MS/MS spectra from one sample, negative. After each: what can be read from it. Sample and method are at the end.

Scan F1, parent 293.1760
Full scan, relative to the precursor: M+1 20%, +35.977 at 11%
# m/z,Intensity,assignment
221.154,1.00,C14H21O2- (loss of C3H4O2)
220.146,0.44,C14H20O2-•
236.105,0.44,C13H16O4-•
193.159,0.26,C13H21O-
136.089,0.21,C9H12O-•
71.013,0.17,C3H3O2-
192.115,0.17,C12H16O2-•
177.092,0.09,C11H13O2-
96.960,0.07,
116.928,0.07,
293.176,0.05,precursor
71.969,0.05,
200.223,0.04,
61.988,0.04,
ID: Likely CC(C)(C)C1=CC(O)(CCC(=O)O)C=C(C(C)(C)C)C1=O or a close isomer (C17H26O4, [M-H]-). Class: Prenol lipids. RT = 377 s CE 35.
Candidates for C17H26O4 [M-H]-, with the chance of each: CC(C)(C)C1=CC(O)(CCC(=O)O)C=C(C(C)(C)C)C1=O (47%); none of these (53%)

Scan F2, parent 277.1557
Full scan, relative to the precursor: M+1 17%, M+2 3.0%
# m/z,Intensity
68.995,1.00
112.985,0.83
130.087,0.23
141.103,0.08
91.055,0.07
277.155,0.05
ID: Ion formula probably C15H21N2O3-. The call may need more than this one scan. Much of the strong signal is not assigned to this ion. RT = 326 s CE 35.

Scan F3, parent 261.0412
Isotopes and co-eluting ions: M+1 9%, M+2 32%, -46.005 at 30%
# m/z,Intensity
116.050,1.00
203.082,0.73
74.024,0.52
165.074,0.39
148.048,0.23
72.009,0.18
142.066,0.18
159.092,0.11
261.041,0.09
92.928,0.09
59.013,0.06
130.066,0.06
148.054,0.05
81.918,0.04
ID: Low-mass fragments fit 142.066 C10H8N-, 116.050 C8H6N-, 74.024 C2H4NO2-, 59.013 C2H3O2-. Commonly read as 74.024 (glycinate), though other structures fit. No formula scored well. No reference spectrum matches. RT = 392 s CE 35.

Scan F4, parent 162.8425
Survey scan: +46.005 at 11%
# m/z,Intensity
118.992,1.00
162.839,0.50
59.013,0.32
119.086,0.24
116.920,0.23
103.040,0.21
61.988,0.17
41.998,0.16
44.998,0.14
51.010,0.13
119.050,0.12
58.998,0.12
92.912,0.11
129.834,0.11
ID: No formula scored well. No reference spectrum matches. RT = 379 s CE 35.

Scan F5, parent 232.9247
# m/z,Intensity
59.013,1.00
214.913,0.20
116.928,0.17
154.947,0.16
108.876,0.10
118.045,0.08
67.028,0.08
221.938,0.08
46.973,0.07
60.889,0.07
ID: Losses from the precursor: H2O to 214.913. No formula scored well. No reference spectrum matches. RT = 351 s CE 35.

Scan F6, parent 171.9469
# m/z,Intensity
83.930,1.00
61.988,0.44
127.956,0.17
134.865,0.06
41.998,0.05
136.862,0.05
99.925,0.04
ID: Reads as inorganic or metal-containing ion. RT = 385 s CE 35.

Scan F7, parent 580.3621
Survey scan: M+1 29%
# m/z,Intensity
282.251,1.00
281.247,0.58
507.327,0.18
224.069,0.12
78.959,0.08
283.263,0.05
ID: Ion formula C28H55NO9P-; adduct and structure open. RT = 329 s CE 35.

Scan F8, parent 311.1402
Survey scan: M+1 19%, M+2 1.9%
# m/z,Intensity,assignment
91.055,1.00,C7H7-
71.025,0.72,C2H3N2O-
147.045,0.63,C9H7O2-
175.088,0.60,C10H11N2O-
164.072,0.56,C9H10NO2-
311.140,0.38,precursor
163.088,0.26,C9H11N2O-
183.012,0.21,
146.061,0.21,C9H8NO-
118.066,0.10,C8H8N-
112.985,0.09,
68.996,0.06,
72.009,0.05,C2H2NO2-
250.124,0.05,
ID: Likely Phe-Phe, NC(Cc1ccccc1)C(=O)NC(Cc1ccccc1)C(=O)O or a close isomer (C18H20N2O3, [M-H]-). Class: Carboxylic acids and derivatives. RT = 318 s CE 35.
Candidates for C18H20N2O3 [M-H]-, with the chance of each: Phe-Phe, NC(Cc1ccccc1)C(=O)NC(Cc1ccccc1)C(=O)O (85%); none of these (15%)

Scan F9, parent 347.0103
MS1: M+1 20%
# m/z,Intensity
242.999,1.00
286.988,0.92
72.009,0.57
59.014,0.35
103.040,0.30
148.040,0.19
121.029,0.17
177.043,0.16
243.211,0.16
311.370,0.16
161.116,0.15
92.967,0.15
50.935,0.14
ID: Losses from the precursor: C2H4O2 to 286.988. Low-mass fragments fit 103.040 C4H7O3-, 72.009 C2H2NO2-, 59.014 C2H3O2-. No formula scored well. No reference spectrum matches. RT = 346 s CE 35.

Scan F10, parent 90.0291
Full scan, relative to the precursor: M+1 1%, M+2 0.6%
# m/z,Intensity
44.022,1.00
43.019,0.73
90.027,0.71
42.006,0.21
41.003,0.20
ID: No formula scored well. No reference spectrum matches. RT = 382 s CE 35.

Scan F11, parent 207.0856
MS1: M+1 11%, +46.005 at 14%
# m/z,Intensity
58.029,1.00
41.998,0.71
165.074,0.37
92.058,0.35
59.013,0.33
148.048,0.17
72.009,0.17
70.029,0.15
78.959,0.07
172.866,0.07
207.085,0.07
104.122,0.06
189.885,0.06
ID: Likely formula C11H13NO3 ([M-H]-, ion C11H12NO3-). The selected precursor is its M+1 isotope peak. RT = 326 s CE 35.

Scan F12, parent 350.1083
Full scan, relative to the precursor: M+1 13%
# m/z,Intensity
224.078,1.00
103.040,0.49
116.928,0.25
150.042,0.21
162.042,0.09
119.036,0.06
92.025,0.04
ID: Low-mass fragments fit 162.042 C6H4N5O-, 119.036 C5H3N4-, 103.040 C4H7O3-. No formula scored well. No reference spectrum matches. RT = 343 s CE 35.

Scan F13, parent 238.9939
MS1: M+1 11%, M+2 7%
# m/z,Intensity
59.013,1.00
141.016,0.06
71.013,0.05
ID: Reads as salt cluster ion (C4H9O8PNa-). RT = 415 s CE 35.

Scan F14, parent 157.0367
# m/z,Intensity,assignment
41.998,1.00,CNO-
109.040,0.52,
59.013,0.50,C2H3O2- (loss of C2H2N4O)
97.004,0.24,C3HN2O2- (loss of CH4N2O)
114.030,0.13,C3H4N3O2- (loss of HNCO)
67.030,0.12,C3H3N2- (loss of CH2N2O3)
81.045,0.10,
71.025,0.06,C2H3N2O- (loss of C2H2N2O2)
114.933,0.05,
ID: [M-H]- of C4H6N4O3; best candidate, uncertain: Allantoin, NC(=O)NC1N=C(O)N=C1O. The spectrum may be mixed. RT = 326 s CE 35.
Candidates for C4H6N4O3 [M-H]-, with the chance of each: Allantoin, NC(=O)NC1N=C(O)N=C1O (69%); (5-hydroxy-2-oxo-1H-imidazol-3-yl)urea, NC(=O)Nn1cc(O)[nH]c1=O (8%); (4-hydroxy-2-oxo-1H-imidazol-3-yl)urea, NC(=O)Nn1c(O)c[nH]c1=O (4%); 6-amino-5-hydroxyimino-1,3-diazinane-2,4-dione, NC1NC(=O)NC(=O)C1=NO (3%); none of these (16%)

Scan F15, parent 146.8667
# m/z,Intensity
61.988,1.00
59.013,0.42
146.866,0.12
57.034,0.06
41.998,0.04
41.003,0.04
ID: No formula scored well. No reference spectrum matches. RT = 377 s CE 35.

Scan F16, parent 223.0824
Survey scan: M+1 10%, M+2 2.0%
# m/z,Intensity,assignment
59.013,1.00,C2H3O2-
ID: Likely formula C8H16O7 ([M-H]-, ion C8H15O7-). This scan alone may not settle the call. RT = 312 s CE 35.

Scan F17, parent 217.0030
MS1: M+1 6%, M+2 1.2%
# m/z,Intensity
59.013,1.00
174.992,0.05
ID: Low-mass fragments fit 59.013 C2H3O2-. Ranked ion formulas (unconfirmed): C4H11O6P2- (79% of fragment height). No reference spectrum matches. RT = 420 s CE 35.

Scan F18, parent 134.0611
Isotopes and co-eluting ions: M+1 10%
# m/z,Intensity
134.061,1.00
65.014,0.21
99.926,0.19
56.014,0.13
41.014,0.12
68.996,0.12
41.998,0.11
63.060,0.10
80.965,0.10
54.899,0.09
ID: Ion formula probably C8H8NO-. This scan alone may not settle the call. RT = 345 s CE 35.

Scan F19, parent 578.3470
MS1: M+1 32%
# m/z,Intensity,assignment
279.232,1.00,C18H31O2-
504.308,0.15,C25H47NO7P- (loss of C3H6O2)
224.068,0.09,C7H15NO5P-
ID: Likely the lipid LPC 18:2 (C26H50NO7P, [M+CH3COO]-). RT = 304 s CE 35.

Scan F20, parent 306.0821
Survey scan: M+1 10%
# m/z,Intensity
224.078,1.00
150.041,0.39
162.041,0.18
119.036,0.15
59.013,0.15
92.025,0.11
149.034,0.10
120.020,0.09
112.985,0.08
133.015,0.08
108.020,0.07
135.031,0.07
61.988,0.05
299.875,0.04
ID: Low-mass fragments fit 162.041 C6H4N5O-, 135.031 C5H3N4O-, 119.036 C5H3N4-, 108.020 C4H2N3O-, 92.025 C4H2N3-, 59.013 C2H3O2-. No formula scored well. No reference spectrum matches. RT = 344 s CE 35.

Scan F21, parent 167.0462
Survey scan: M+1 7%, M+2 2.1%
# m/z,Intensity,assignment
66.035,1.00,C4H4N-
123.056,0.21,C6H7N2O- (loss of CO2)
74.024,0.14,C2H4NO2- (loss of C5H3NO)
68.995,0.11,
100.004,0.09,C3H2NO3- (loss of C4H5N)
132.867,0.06,
41.998,0.05,CNO-
ID: [M-H]- of C7H8N2O3; best candidate, uncertain: 2-(1H-pyrrole-2-carbonylamino)acetic acid, O=C(O)CNC(=O)c1ccc[nH]1. RT = 371 s CE 35.
Candidates for C7H8N2O3 [M-H]-, with the chance of each: 2-(1H-pyrrole-2-carbonylamino)acetic acid, O=C(O)CNC(=O)c1ccc[nH]1 (53%); none of these (47%)

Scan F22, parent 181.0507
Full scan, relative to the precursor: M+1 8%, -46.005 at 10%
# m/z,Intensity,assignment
41.998,1.00,
135.045,0.65,C8H7O2- (loss of CH2O2)
119.050,0.61,C8H7O- (loss of CH2O3)
72.993,0.60,C2HO3-
163.039,0.32,C9H7O3- (loss of H2O)
59.013,0.26,C2H3O2-
134.037,0.20,C8H6O2-•
44.998,0.20,CHO2-
181.050,0.18,precursor
93.034,0.08,C6H5O- (loss of C3H4O3)
74.001,0.07,
107.050,0.07,C7H7O- (loss of C2H2O3)
117.034,0.04,C8H5O- (loss of CH2O2 + H2O)
ID: Ion formula C9H9O4-; adduct and structure open. RT = 350 s CE 35.

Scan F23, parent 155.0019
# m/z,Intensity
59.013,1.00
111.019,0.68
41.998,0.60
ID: Low-mass fragments fit 59.013 C2H3O2-. Ranked ion formulas (unconfirmed): C5H4N2O2P- (97% of fragment height). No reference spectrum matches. The spectrum may be mixed. RT = 403 s CE 35.

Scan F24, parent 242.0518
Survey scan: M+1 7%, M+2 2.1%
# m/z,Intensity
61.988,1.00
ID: Ion formula C6H12NO9-; adduct and structure open. This scan alone may not settle the call. RT = 392 s CE 35.

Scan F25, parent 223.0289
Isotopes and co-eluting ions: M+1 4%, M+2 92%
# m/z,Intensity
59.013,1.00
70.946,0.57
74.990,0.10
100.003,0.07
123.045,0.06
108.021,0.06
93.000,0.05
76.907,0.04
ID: Low-mass fragments fit 59.013 C2H3O2-. No formula scored well. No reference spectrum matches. RT = 370 s CE 35.

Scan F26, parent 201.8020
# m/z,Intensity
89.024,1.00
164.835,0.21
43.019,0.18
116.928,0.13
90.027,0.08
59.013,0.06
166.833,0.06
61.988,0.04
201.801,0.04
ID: No formula scored well. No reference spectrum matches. RT = 383 s CE 35.

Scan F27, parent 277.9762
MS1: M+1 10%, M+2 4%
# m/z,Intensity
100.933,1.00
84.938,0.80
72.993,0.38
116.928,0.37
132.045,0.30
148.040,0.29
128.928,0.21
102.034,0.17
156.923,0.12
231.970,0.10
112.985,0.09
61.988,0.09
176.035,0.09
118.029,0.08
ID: Losses from the precursor: CH2O2 to 231.970. Low-mass fragments fit 72.993 C2HO3-. No formula scored well. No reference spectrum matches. RT = 345 s CE 35.

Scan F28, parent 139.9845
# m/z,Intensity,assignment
59.013,1.00,C2H3O2- (loss of H3NS2)
ID: Likely formula C2H7NO2S2 ([M-H]-, ion C2H6NO2S2-). This scan alone may not settle the call. RT = 358 s CE 35.
Candidates for C2H7NO2S2 [M-H]-, with the chance of each: Thiotaurine, NCCS(=O)(O)=S (20%); [hydroxysulfonothioyl(methyl)amino]methane, CN(C)S(=O)(O)=S (6%); none of these (74%)

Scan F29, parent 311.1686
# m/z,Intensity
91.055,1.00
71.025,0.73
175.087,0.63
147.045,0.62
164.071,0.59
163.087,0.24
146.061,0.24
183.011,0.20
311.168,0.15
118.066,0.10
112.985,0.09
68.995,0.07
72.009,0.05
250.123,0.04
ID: Ion formula C17H27O3S-; adduct and structure open. This scan alone may not settle the call. Much of the strong signal is not assigned to this ion. The spectrum may be mixed. RT = 316 s CE 35.

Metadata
Organism or sample type: Homo sapiens
Mass spectrometer: Thermo Orbitrap Fusion Lumos Tribrid
Preparation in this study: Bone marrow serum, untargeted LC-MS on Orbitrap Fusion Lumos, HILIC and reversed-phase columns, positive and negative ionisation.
Sample: material: bone marrow serum; time: day 28 after CAR T infusion; treatment: CD19 CAR T cell therapy; method: HILIC negative; clinical group: leukemia, short-term responder to CD19 CAR T therapy
Study: Immunometabolic determinants of long-term response in bone marrow of the leukemia patients receiving CD19 CAR T cell therapy
